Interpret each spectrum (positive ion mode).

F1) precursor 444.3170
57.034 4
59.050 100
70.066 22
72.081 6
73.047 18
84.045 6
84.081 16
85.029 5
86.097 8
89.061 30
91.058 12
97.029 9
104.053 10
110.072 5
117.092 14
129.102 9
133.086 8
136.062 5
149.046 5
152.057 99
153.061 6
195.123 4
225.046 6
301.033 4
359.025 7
Low-mass fragments fit 133.086 C6H13O3+, 117.092 C6H13O2+, 97.029 C5H5O2+, 89.061 C4H9O2+, 86.097 C5H12N+, 84.081 C5H10N+, 84.045 C4H6NO+, 72.081 C4H10N+, 70.066 C4H8N+, 59.050 C3H7O+.

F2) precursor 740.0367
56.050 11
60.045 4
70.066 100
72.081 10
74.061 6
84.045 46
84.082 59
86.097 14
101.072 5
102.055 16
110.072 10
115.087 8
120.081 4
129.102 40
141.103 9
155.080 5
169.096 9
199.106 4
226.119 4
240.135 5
Low-mass fragments fit 141.103 C7H13N2O+, 115.087 C5H11N2O+, 110.072 C5H8N3+, 102.055 C4H8NO2+, 86.097 C5H12N+, 84.082 C5H10N+, 84.045 C4H6NO+, 74.061 C3H8NO+, 72.081 C4H10N+, 70.066 C4H8N+, 56.050 C3H6N+.

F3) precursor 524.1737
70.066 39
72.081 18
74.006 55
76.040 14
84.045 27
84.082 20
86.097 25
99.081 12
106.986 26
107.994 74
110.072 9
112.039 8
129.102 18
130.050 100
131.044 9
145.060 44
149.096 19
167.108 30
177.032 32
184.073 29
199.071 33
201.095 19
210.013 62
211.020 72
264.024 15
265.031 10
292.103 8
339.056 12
Low-mass fragments fit 167.108 C10H15O2+, 130.050 C5H8NO3+, 112.039 C5H6NO2+, 86.097 C5H12N+, 84.082 C5H10N+, 84.045 C4H6NO+, 76.040 C2H6NO2+, 72.081 C4H10N+, 70.066 C4H8N+.

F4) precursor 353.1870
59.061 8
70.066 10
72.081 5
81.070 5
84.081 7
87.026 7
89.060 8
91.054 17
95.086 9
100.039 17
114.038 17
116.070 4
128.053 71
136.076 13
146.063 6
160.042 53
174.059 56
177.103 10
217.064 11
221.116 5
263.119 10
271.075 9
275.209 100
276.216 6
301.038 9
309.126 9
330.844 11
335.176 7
The ion is C16H30N2NaO3S+. Likely class: Carboxylic acids and derivatives. This ion alone may not settle the call. Estimated probability 0.94.
Fragment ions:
  309.126 C13H22N2NaO3S+ loss of C3H8
  263.119 C12H20N2NaOS+ loss of C4H10O2
  221.116 C11H18NaO3+
  217.064 C6H14N2NaO3S+
  177.103 C10H13N2O+
  174.059 C7H12NO2S+
  160.042 C6H10NO2S+
  146.063 C6H12NOS+
  136.076 C8H10NO+
  128.053 C6H10NS+
  114.038 C5H8NS+
  100.039 C4H6NO2+
  95.086 C7H11+
  91.054 C7H7+
  87.026 C4H7S+
  84.081 C5H10N+
  81.070 C6H9+
  72.081 C4H10N+
  70.066 C4H8N+
  59.061 C2H7N2+

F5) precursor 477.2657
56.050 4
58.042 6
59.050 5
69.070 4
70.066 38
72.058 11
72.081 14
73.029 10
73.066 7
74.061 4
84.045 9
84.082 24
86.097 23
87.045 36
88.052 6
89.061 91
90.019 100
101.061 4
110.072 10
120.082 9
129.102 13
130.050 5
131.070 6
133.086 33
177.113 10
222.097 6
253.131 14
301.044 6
Low-mass fragments fit 131.070 C6H11O3+, 120.082 C8H10N+, 110.072 C5H8N3+, 89.061 C4H9O2+, 87.045 C4H7O2+, 86.097 C5H12N+, 84.082 C5H10N+, 84.045 C4H6NO+, 73.066 C4H9O+, 73.029 C3H5O2+, 72.081 C4H10N+, 70.066 C4H8N+.

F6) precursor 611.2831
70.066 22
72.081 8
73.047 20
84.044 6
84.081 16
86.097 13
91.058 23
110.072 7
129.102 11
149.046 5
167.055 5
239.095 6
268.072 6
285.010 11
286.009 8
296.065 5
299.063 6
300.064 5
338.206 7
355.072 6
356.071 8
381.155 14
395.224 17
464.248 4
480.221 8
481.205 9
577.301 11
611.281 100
Low-mass fragments fit 110.072 C5H8N3+, 86.097 C5H12N+, 84.081 C5H10N+, 84.044 C4H6NO+, 72.081 C4H10N+, 70.066 C4H8N+.

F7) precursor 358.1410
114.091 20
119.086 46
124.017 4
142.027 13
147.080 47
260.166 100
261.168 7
Precursor loses H3PO4 to 260.166. Low-mass fragments fit 119.086 C9H11+, 114.091 C6H12NO+.

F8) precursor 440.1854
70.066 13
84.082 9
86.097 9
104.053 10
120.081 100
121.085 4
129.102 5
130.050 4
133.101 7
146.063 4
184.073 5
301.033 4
Low-mass fragments fit 120.081 C8H10N+, 86.097 C5H12N+, 84.082 C5H10N+, 70.066 C4H8N+.

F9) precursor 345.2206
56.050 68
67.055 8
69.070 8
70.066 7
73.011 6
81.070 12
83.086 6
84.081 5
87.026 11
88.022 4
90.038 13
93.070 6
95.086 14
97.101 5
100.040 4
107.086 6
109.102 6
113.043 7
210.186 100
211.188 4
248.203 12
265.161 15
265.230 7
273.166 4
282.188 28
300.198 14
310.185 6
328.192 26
Low-mass fragments fit 109.102 C8H13+, 107.086 C8H11+, 97.101 C7H13+, 95.086 C7H11+, 93.070 C7H9+, 84.081 C5H10N+, 83.086 C6H11+, 81.070 C6H9+, 70.066 C4H8N+, 69.070 C5H9+, 67.055 C5H7+.

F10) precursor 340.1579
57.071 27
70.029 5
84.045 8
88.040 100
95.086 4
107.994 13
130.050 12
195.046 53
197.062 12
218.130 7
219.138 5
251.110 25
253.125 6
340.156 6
Low-mass fragments fit 88.040 C3H6NO2+, 84.045 C4H6NO+, 70.029 C3H4NO+, 57.071 C4H9+.

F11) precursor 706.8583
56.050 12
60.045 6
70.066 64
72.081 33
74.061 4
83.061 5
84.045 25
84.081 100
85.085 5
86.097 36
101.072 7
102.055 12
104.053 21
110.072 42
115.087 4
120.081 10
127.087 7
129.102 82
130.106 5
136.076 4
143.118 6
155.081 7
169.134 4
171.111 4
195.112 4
Low-mass fragments fit 143.118 C7H15N2O+, 127.087 C6H11N2O+, 120.081 C8H10N+, 110.072 C5H8N3+, 102.055 C4H8NO2+, 101.072 C4H9N2O+, 86.097 C5H12N+, 84.081 C5H10N+, 84.045 C4H6NO+, 72.081 C4H10N+, 70.066 C4H8N+, 60.045 C2H6NO+, 56.050 C3H6N+.

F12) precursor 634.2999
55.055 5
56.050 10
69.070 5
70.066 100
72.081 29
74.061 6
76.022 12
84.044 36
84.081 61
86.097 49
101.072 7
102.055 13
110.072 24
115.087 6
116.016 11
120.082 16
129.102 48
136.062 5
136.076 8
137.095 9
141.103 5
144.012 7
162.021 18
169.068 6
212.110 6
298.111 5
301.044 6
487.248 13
Low-mass fragments fit 141.103 C7H13N2O+, 136.076 C8H10NO+, 136.062 C5H6N5+, 120.082 C8H10N+, 115.087 C5H11N2O+, 110.072 C5H8N3+, 102.055 C4H8NO2+, 101.072 C4H9N2O+, 86.097 C5H12N+, 84.081 C5H10N+, 84.044 C4H6NO+, 74.061 C3H8NO+, 72.081 C4H10N+, 70.066 C4H8N+, 69.070 C5H9+, 56.050 C3H6N+, 55.055 C4H7+.

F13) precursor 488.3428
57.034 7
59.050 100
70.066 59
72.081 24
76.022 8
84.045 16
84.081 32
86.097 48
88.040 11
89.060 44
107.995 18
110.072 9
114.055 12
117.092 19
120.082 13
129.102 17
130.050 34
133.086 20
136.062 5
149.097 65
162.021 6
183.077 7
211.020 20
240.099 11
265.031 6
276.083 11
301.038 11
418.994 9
Tentative composition C22H50NO10+. This spectrum alone may not be enough to confirm it. Estimated probability 0.61.
Fragment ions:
  149.097 C10H13O+
  133.086 C6H13O3+
  117.092 C6H13O2+
  89.060 C4H9O2+
  59.050 C3H7O+
  57.034 C3H5O+

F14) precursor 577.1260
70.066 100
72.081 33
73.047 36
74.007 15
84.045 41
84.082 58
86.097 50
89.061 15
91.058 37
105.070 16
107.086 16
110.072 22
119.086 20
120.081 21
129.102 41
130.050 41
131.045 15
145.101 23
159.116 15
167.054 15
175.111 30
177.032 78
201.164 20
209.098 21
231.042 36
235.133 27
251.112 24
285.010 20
Low-mass fragments fit 145.101 C11H13+, 130.050 C5H8NO3+, 120.081 C8H10N+, 119.086 C9H11+, 110.072 C5H8N3+, 107.086 C8H11+, 105.070 C8H9+, 89.061 C4H9O2+, 86.097 C5H12N+, 84.082 C5H10N+, 84.045 C4H6NO+, 72.081 C4H10N+, 70.066 C4H8N+.

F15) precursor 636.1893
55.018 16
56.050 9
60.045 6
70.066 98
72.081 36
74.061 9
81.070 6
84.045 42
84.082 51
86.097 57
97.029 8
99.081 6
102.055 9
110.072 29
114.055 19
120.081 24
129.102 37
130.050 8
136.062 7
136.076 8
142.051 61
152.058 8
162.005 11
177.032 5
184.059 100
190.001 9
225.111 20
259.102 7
Low-mass fragments fit 142.051 C6H8NO3+, 136.062 C5H6N5+, 130.050 C5H8NO3+, 120.081 C8H10N+, 110.072 C5H8N3+, 102.055 C4H8NO2+, 99.081 C6H11O+, 97.029 C5H5O2+, 86.097 C5H12N+, 84.082 C5H10N+, 84.045 C4H6NO+, 81.070 C6H9+, 74.061 C3H8NO+, 72.081 C4H10N+, 70.066 C4H8N+, 60.045 C2H6NO+, 56.050 C3H6N+, 55.018 C3H3O+.

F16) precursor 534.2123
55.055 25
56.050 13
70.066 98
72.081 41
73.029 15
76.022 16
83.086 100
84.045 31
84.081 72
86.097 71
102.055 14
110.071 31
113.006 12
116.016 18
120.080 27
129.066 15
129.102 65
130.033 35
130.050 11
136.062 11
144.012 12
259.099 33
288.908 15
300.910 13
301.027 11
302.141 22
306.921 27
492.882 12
Low-mass fragments fit 136.062 C5H6N5+, 130.050 C5H8NO3+, 102.055 C4H8NO2+, 86.097 C5H12N+, 84.081 C5H10N+, 84.045 C4H6NO+, 83.086 C6H11+, 73.029 C3H5O2+, 72.081 C4H10N+, 70.066 C4H8N+, 56.050 C3H6N+, 55.055 C4H7+. Tentative formulas, best first: C25H37NNaO8S+ 0.18.

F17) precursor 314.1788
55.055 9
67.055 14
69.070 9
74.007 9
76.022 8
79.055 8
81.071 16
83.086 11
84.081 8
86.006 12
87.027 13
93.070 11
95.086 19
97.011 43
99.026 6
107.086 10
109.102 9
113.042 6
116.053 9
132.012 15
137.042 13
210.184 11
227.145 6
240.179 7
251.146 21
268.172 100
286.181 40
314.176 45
Low-mass fragments fit 109.102 C8H13+, 107.086 C8H11+, 95.086 C7H11+, 93.070 C7H9+, 84.081 C5H10N+, 83.086 C6H11+, 81.071 C6H9+, 79.055 C6H7+, 69.070 C5H9+, 67.055 C5H7+, 55.055 C4H7+.

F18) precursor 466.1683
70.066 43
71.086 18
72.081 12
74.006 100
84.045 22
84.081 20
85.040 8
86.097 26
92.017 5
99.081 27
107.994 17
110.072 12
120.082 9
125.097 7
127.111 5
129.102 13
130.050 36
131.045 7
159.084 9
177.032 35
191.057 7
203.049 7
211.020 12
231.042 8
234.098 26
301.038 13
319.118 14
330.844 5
Low-mass fragments fit 130.050 C5H8NO3+, 125.097 C8H13O+, 120.082 C8H10N+, 110.072 C5H8N3+, 99.081 C6H11O+, 86.097 C5H12N+, 85.040 C3H5N2O+, 84.081 C5H10N+, 84.045 C4H6NO+, 72.081 C4H10N+, 71.086 C5H11+, 70.066 C4H8N+.

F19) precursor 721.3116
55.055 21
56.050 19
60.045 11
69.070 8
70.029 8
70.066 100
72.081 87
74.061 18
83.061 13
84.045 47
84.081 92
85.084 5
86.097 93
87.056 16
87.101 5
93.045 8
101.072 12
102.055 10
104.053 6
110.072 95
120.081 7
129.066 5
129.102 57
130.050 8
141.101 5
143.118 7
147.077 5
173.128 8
Low-mass fragments fit 143.118 C7H15N2O+, 130.050 C5H8NO3+, 120.081 C8H10N+, 110.072 C5H8N3+, 102.055 C4H8NO2+, 101.072 C4H9N2O+, 93.045 C5H5N2+, 87.056 C3H7N2O+, 86.097 C5H12N+, 84.081 C5H10N+, 84.045 C4H6NO+, 83.061 C4H7N2+, 74.061 C3H8NO+, 72.081 C4H10N+, 70.066 C4H8N+, 70.029 C3H4NO+, 69.070 C5H9+, 60.045 C2H6NO+, 56.050 C3H6N+, 55.055 C4H7+.

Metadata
Study organism: Rattus norvegicus
MS platform: Thermo Q Exactive HF-X Orbitrap
Method: positive ion mode, reversed phase HSS T3
Sample: chromatography: Reversed phase; ACQUITY UPLC HSS T3 (100 x 2.1mm,1.8um); material: Rat H9C2 cell line
Data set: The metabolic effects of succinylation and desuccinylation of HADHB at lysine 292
